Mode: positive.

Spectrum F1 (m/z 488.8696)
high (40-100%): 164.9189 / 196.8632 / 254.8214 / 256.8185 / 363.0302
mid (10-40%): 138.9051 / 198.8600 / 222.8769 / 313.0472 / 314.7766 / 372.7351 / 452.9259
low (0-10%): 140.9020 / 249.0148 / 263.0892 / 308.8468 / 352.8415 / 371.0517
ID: Reads as inorganic or metal-containing ion. Retention time: 0.6 min.

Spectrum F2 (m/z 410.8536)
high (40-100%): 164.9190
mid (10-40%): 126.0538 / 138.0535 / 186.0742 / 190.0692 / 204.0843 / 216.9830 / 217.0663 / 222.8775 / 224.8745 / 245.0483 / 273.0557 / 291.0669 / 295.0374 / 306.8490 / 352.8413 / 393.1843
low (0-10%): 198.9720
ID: By mass alone: 138.0535 C7H8NO2+, 126.0538 C6H8NO2+. Retention time: 0.6 min.

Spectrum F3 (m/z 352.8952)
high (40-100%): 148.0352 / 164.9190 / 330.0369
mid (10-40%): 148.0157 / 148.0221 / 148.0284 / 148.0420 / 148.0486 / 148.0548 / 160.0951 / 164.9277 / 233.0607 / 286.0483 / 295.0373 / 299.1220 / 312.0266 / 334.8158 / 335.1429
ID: Unknown. Retention time: 0.6 min.

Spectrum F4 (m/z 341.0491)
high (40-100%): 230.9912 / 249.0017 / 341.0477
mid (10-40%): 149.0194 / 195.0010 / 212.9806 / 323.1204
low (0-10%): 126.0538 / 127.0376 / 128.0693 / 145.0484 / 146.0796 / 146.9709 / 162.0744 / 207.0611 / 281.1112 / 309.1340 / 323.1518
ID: Best ion formula, uncertain: C9H18NaO10S+. Retention time: 0.7 min.
Chance of each structure for C9H18O10S [M+Na]+: O=S(=O)(O)CC1OC(OCC(O)CO)C(O)C(O)C1O, p=29% | O=S(=O)(O)CC1OC(OC(CO)CO)C(O)C(O)C1O, p=15% | not listed, p=56%
Annotated peaks: 341.0477: precursor | 249.0017: C6H10NaO7S+ (C3H8O3 lost) | 146.9709: C2H4NaO4S+ | 145.0484: C6H9O4+ | 127.0376: C6H7O3+

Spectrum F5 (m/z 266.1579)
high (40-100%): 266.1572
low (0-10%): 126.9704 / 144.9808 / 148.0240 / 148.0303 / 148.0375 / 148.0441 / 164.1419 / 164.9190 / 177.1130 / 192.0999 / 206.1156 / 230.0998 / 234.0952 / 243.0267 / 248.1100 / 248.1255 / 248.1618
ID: Best ion formula, uncertain: C11H24NO6+. This spectrum alone may not be enough to confirm it. Retention time: 0.7 min.

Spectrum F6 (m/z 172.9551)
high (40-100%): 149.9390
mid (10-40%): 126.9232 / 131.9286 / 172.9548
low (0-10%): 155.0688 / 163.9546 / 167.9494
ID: Reads as inorganic or metal-containing ion. Retention time: 0.8 min.

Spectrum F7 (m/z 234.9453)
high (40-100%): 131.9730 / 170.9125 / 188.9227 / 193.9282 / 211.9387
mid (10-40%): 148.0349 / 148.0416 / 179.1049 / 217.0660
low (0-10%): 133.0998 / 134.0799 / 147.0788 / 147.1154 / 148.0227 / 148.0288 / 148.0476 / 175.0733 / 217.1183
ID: Not annotated. Retention time: 0.9 min.

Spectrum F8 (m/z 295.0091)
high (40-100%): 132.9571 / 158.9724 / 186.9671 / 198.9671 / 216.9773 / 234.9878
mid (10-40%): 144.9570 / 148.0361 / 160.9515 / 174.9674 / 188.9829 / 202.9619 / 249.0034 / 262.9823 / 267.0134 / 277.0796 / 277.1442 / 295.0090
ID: Reads as inorganic or metal-containing ion. Retention time: 0.9 min.

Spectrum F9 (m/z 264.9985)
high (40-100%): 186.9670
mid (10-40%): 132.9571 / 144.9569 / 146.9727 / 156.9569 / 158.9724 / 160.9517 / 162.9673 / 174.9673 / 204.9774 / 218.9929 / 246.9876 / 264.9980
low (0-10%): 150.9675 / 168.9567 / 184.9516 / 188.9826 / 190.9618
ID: Reads as inorganic or metal-containing ion. Retention time: 1.0 min.

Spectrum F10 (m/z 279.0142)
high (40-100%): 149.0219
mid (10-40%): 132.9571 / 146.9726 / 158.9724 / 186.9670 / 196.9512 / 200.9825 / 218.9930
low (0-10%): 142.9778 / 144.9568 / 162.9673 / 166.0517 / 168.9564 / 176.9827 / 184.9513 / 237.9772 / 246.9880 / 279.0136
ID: Reads as calcium adduct ion (CaC6H12N4O4Cl+). Retention time: 1.0 min.

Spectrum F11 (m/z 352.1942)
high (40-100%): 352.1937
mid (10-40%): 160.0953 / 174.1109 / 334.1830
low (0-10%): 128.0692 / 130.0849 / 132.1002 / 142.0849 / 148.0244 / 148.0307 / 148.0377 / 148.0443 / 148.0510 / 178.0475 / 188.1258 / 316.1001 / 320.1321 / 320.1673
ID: Likely formula C15H29NO8 ([M+H]+, ion C15H30NO8+). Retention time: 1.1 min.
Annotated peaks: 352.1937: precursor | 334.1830: C15H28NO7+ (H2O lost) | 320.1673: C14H26NO7+ (CH4O lost) | 188.1258: C9H18NO3+ | 178.0475: C9H8NO3+ | 174.1109: C8H16NO3+ | 160.0953: C7H14NO3+ | 148.0377: C8H6NO2+ | 142.0849: C7H12NO2+ | 132.1002: C6H14NO2+ | 130.0849: C6H12NO2+ | 128.0692: C6H10NO2+

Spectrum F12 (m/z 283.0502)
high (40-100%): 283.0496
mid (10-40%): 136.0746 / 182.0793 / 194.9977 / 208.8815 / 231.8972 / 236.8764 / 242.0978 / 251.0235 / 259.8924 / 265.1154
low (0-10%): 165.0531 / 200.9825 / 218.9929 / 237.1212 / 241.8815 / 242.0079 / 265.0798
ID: Losses from the precursor: CH4O to 251.0235. By mass alone: 136.0746 C8H10NO+. Retention time: 1.3 min.

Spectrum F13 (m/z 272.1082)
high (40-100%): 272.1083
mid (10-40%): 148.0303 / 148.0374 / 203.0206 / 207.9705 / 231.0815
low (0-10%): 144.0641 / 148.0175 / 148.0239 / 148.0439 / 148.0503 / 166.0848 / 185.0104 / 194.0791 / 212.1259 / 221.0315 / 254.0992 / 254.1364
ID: Best ion formula, uncertain: C10H19NNaO6+. Another ion of the same compound would help confirm this. Retention time: 1.3 min.

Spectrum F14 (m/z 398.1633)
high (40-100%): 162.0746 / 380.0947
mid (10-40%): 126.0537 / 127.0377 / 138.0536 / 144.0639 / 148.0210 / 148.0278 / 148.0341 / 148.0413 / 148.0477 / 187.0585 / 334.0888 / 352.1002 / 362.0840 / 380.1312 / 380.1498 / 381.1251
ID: By mass alone: 162.0746 C6H12NO4+, 144.0639 C6H10NO3+, 138.0536 C7H8NO2+, 127.0377 C6H7O3+, 126.0537 C6H8NO2+. Retention time: 1.4 min.

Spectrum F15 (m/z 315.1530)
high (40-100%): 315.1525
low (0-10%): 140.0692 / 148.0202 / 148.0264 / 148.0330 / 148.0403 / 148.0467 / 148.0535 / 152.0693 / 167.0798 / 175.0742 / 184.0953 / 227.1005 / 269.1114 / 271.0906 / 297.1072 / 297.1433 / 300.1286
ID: Likely formula C14H22N2O6 ([M+H]+, ion C14H23N2O6+). Retention time: 1.4 min.
Annotated peaks: 315.1525: precursor | 300.1286: C13H20N2O6+• | 271.0906: C11H15N2O6+ (C3H8 lost) | 269.1114: C12H17N2O5+ (C2H6O lost) | 227.1005: C10H15N2O4+ (C4H8O2 lost) | 184.0953: C9H14NO3+ | 175.0742: C11H11O2+ | 167.0798: C8H11N2O2+ | 152.0693: C8H10NO2+ | 148.0264: C7H4N2O2+• | 140.0692: C7H10NO2+

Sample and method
Listed for the study as a whole: Synechococcus, environmental samples
Mass spectrometer: Orbitrap Fusion
Preparation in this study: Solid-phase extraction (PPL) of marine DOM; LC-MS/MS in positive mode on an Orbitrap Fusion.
Run details: method: positive mode MS2, Orbitrap Fusion; material: algal extract diluted in marine DOM
Data set: DOM Interlab-LCMS 2021 - lab20
